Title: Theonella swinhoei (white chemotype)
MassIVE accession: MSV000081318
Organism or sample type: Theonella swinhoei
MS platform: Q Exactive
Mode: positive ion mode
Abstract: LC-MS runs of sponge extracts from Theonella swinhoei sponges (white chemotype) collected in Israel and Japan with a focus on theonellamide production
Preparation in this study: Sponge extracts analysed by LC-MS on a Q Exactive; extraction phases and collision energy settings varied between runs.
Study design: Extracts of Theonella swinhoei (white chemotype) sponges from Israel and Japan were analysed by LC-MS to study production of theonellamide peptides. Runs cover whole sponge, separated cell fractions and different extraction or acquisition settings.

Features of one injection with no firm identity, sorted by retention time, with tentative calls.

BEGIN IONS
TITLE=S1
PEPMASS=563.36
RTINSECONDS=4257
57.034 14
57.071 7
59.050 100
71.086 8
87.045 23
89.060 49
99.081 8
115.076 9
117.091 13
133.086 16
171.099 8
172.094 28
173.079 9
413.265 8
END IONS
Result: By mass alone: 115.076 C6H11O2+, 99.081 C6H11O+, 89.060 C4H9O2+, 87.045 C4H7O2+, 71.086 C5H11+, 59.050 C3H7O+, 57.071 C4H9+, 57.034 C3H5O+. Formula: undetermined. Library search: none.

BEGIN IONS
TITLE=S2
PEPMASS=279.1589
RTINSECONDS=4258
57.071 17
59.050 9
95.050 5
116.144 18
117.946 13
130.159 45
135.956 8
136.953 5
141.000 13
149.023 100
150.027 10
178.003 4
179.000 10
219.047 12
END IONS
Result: By mass alone: 130.159 C8H20N+, 116.144 C7H18N+, 95.050 C6H7O+, 59.050 C3H7O+, 57.071 C4H9+. Formula: undetermined. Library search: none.

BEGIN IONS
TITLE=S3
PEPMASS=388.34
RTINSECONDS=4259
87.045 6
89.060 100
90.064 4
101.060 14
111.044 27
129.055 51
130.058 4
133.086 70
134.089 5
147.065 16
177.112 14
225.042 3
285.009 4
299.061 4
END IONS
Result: By mass alone: 111.044 C6H7O2+, 101.060 C5H9O2+, 89.060 C4H9O2+, 87.045 C4H7O2+. Formula: undetermined. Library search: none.

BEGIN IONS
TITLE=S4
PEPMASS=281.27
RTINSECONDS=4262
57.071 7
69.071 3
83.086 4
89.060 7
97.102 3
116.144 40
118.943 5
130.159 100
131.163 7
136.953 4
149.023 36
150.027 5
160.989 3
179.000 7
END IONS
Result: By mass alone: 130.159 C8H20N+, 116.144 C7H18N+, 57.071 C4H9+. Formula: undetermined. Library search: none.

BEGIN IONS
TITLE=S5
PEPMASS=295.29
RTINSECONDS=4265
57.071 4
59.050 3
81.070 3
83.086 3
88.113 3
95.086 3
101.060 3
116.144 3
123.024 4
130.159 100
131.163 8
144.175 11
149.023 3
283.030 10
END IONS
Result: Formula: undetermined. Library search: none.

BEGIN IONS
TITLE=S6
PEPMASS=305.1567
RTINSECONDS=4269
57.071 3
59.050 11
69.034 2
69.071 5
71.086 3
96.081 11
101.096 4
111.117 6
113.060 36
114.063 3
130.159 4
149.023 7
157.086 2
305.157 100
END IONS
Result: By mass alone: 130.159 C8H20N+, 113.060 C6H9O2+, 111.117 C8H15+, 101.096 C6H13O+, 96.081 C6H10N+, 71.086 C5H11+, 69.071 C5H9+, 69.034 C4H5O+, 59.050 C3H7O+, 57.071 C4H9+. Formula: undetermined. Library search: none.

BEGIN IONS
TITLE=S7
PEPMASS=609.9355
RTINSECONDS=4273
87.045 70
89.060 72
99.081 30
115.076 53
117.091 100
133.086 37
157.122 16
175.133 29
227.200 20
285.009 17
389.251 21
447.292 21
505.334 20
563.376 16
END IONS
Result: By mass alone: 115.076 C6H11O2+, 99.081 C6H11O+, 89.060 C4H9O2+, 87.045 C4H7O2+. Formula: undetermined. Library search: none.

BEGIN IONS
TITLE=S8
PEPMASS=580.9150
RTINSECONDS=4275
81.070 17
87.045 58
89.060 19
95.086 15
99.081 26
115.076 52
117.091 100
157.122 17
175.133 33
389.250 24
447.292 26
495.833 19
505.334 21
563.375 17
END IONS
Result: By mass alone: 115.076 C6H11O2+, 99.081 C6H11O+, 95.086 C7H11+, 89.060 C4H9O2+, 87.045 C4H7O2+, 81.070 C6H9+. Formula: undetermined. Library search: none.

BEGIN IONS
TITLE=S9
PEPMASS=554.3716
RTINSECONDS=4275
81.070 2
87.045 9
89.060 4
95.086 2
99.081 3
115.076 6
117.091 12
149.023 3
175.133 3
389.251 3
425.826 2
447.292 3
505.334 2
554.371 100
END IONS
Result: By mass alone: 115.076 C6H11O2+, 99.081 C6H11O+, 95.086 C7H11+, 89.060 C4H9O2+, 87.045 C4H7O2+, 81.070 C6H9+. Formula: undetermined. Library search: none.

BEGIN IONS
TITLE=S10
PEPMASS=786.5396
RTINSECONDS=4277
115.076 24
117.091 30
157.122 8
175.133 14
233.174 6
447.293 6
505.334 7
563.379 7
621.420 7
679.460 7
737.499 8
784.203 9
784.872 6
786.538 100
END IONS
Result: By mass alone: 117.091 C6H13O2+, 115.076 C6H11O2+. Formula: undetermined. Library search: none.

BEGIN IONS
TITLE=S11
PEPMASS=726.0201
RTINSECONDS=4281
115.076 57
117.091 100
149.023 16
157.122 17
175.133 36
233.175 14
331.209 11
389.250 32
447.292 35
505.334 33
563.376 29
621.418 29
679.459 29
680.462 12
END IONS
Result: By mass alone: 115.076 C6H11O2+. Formula: undetermined. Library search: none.

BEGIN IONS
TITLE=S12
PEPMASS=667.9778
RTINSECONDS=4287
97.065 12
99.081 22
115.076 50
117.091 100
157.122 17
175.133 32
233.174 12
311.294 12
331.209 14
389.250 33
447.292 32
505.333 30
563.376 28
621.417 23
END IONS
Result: By mass alone: 117.091 C6H13O2+, 115.076 C6H11O2+, 99.081 C6H11O+, 97.065 C6H9O+. Formula: undetermined. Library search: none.

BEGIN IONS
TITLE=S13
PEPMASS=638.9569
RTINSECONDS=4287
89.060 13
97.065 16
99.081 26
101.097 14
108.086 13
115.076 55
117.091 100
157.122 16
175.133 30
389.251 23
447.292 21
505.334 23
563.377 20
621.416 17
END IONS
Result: By mass alone: 117.091 C6H13O2+, 115.076 C6H11O2+, 101.097 C6H13O+, 99.081 C6H11O+, 97.065 C6H9O+, 89.060 C4H9O2+. Formula: undetermined. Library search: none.

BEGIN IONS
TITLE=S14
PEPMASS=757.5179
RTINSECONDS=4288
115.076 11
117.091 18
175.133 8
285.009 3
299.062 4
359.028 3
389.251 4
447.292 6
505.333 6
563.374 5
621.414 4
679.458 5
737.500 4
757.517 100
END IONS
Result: By mass alone: 117.091 C6H13O2+, 115.076 C6H11O2+. Formula: undetermined. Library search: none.

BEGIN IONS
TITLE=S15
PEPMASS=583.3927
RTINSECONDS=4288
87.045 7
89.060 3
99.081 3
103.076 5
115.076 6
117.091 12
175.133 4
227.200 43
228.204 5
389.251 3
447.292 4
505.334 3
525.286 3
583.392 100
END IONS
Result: By mass alone: 115.076 C6H11O2+, 103.076 C5H11O2+, 99.081 C6H11O+, 89.060 C4H9O2+, 87.045 C4H7O2+. Formula: undetermined. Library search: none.

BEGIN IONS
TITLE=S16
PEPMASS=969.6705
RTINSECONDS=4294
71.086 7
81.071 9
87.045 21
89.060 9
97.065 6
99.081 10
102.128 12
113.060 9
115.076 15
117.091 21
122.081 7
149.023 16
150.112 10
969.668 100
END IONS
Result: By mass alone: 122.081 C4H12NO3+, 117.091 C6H13O2+, 115.076 C6H11O2+, 113.060 C6H9O2+, 102.128 C6H16N+, 99.081 C6H11O+, 97.065 C6H9O+, 89.060 C4H9O2+, 87.045 C4H7O2+, 81.071 C6H9+, 71.086 C5H11+. Formula: undetermined. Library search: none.

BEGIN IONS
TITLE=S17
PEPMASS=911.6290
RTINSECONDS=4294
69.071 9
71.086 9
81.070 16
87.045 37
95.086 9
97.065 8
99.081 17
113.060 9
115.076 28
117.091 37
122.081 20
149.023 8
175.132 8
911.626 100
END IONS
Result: By mass alone: 122.081 C4H12NO3+, 117.091 C6H13O2+, 115.076 C6H11O2+, 113.060 C6H9O2+, 99.081 C6H11O+, 97.065 C6H9O+, 95.086 C7H11+, 87.045 C4H7O2+, 81.070 C6H9+, 71.086 C5H11+, 69.071 C5H9+. Formula: undetermined. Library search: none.

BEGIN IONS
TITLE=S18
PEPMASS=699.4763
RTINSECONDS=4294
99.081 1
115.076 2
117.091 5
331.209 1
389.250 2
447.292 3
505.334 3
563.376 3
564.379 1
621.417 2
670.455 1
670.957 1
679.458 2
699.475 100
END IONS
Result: By mass alone: 99.081 C6H11O+. Formula: undetermined. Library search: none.

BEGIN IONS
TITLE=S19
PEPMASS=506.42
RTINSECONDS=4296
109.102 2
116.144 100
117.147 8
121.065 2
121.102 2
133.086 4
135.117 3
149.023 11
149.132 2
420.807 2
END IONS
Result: By mass alone: 116.144 C7H18N+. Formula: undetermined. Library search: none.

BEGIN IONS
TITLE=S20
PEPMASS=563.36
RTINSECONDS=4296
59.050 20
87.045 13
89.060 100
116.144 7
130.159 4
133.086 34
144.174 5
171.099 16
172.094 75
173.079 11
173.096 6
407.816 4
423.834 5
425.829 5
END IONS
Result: By mass alone: 116.144 C7H18N+, 89.060 C4H9O2+, 87.045 C4H7O2+, 59.050 C3H7O+. Formula: undetermined. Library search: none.

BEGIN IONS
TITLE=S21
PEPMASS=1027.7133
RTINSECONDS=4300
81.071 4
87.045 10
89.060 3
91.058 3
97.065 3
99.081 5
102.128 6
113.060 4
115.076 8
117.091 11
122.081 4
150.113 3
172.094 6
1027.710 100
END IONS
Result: By mass alone: 150.113 C6H16NO3+, 122.081 C4H12NO3+, 115.076 C6H11O2+, 113.060 C6H9O2+, 102.128 C6H16N+, 99.081 C6H11O+, 97.065 C6H9O+, 89.060 C4H9O2+, 87.045 C4H7O2+, 81.071 C6H9+. Formula: undetermined. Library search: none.

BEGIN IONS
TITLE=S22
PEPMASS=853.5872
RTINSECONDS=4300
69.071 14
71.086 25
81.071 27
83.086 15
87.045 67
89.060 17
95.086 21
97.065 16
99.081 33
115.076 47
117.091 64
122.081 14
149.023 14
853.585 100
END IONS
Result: By mass alone: 122.081 C4H12NO3+, 117.091 C6H13O2+, 115.076 C6H11O2+, 99.081 C6H11O+, 97.065 C6H9O+, 95.086 C7H11+, 89.060 C4H9O2+, 87.045 C4H7O2+, 83.086 C6H11+, 81.071 C6H9+, 71.086 C5H11+, 69.071 C5H9+. Formula: undetermined. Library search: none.

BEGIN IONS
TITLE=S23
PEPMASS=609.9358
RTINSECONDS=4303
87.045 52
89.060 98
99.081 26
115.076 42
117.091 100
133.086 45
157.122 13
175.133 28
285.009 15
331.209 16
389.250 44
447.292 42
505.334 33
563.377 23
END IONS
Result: By mass alone: 117.091 C6H13O2+, 115.076 C6H11O2+, 99.081 C6H11O+, 89.060 C4H9O2+, 87.045 C4H7O2+. Formula: undetermined. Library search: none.

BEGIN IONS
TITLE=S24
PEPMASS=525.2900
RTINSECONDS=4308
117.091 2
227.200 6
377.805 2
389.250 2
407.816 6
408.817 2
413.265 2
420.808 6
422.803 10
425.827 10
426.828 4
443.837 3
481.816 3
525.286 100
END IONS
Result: Formula: undetermined. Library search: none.

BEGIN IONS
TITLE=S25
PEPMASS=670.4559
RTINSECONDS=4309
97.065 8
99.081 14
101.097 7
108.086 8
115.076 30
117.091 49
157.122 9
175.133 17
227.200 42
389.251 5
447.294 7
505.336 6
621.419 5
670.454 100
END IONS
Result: By mass alone: 117.091 C6H13O2+, 115.076 C6H11O2+, 101.097 C6H13O+, 99.081 C6H11O+, 97.065 C6H9O+. Formula: undetermined. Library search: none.

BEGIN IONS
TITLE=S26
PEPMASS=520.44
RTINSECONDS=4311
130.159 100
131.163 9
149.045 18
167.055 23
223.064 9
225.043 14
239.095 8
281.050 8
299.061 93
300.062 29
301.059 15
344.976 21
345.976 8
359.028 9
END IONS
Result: Reads as siloxane background ion. A better scan would help confirm this.

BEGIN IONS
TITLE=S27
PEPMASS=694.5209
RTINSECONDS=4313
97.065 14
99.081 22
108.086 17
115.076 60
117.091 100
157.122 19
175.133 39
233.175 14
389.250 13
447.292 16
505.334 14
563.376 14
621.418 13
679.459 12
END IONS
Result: By mass alone: 115.076 C6H11O2+, 99.081 C6H11O+, 97.065 C6H9O+. Formula: undetermined. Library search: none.

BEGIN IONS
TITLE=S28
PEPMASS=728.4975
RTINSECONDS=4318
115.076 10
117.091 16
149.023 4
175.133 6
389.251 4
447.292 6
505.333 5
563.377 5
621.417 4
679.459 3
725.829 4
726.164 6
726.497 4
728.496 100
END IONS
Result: By mass alone: 117.091 C6H13O2+, 115.076 C6H11O2+. Formula: undetermined. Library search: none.

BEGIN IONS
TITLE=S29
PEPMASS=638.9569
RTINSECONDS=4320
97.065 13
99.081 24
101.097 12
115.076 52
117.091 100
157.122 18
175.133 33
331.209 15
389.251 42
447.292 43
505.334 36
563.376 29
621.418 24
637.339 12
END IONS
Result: By mass alone: 117.091 C6H13O2+, 115.076 C6H11O2+, 101.097 C6H13O+, 99.081 C6H11O+, 97.065 C6H9O+. Formula: undetermined. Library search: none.
